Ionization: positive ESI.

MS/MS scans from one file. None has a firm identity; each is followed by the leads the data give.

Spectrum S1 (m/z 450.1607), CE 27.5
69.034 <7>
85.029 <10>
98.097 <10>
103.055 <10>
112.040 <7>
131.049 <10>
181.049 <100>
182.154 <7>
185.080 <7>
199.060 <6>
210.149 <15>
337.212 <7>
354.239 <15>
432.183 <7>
Ion formula probably C18H28NO12+. Confidence 0.84.
Peak assignments: 69.034 = C4H5O+ | 85.029 = C4H5O2+ | 103.055 = C8H7+ | 131.049 = C9H7O+ | 181.049 = C9H9O4+ | 182.154 = C11H20NO+ | 185.080 = C9H13O4+ | 199.060 = C9H11O5+ | 210.149 = C12H20NO2+

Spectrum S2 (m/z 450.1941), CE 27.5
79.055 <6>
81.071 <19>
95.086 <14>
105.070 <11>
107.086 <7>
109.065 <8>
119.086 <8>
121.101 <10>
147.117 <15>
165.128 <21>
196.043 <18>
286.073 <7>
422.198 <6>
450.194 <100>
Ion formula probably C23H32NO6S+. Confidence 0.62.
Peak assignments: 79.055 = C6H7+ | 81.071 = C6H9+ | 95.086 = C7H11+ | 105.070 = C8H9+ | 107.086 = C8H11+ | 109.065 = C7H9O+ | 119.086 = C9H11+ | 121.101 = C9H13+ | 147.117 = C11H15+ | 165.128 = C11H17O+ | 196.043 = C9H10NO2S+ | 450.194 = C23H32NO6S+ precursor

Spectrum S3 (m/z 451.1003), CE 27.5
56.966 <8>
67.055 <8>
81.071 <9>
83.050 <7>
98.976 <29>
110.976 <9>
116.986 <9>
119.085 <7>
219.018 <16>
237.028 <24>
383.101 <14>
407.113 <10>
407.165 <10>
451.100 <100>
By mass alone: 119.085 C9H11+.
